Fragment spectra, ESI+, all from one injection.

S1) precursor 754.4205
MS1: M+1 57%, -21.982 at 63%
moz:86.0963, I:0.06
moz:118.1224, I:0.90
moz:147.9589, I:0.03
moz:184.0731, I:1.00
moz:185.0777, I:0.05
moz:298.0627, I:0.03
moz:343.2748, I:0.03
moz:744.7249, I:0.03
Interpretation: Low-mass fragments fit 118.1224 C6H16NO+, 86.0963 C5H12N+. Elutes at 3.7 min. Energy setting: 30.

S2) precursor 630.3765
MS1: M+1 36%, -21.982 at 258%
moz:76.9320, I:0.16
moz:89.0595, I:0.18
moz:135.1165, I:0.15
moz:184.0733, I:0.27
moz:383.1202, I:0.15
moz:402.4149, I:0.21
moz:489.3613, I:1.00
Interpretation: Ion formula probably C30H58NNaO9P+. Another ion of the same compound would help confirm this. Elutes at 3.7 min. Energy setting: 30.

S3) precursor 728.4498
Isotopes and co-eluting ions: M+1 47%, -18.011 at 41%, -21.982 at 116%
moz:184.0731, I:1.00, id:C5H15NO4P+
moz:545.3888, I:0.04
moz:728.4418, I:0.05, id:C38H67NO10P+ precursor
Interpretation: Ion C38H67NO10P+, likely [M+H]+ of C38H66NO10P; structure open. (p = 0.71). Elutes at 3.8 min. Energy setting: 30.

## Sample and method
Sample origin: Caenorhabditis elegans
Instrument: Thermo Orbitrap ID-X Tribrid
Medium: NGM plates with OP50, 51 mM NaCl
Material: whole worms (day 1 adults)
Method: positive mode lipidomics, C18
Time: day 1 adult
Genotype: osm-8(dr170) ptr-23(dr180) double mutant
This injection: sample source: C.Elegans tissue
Data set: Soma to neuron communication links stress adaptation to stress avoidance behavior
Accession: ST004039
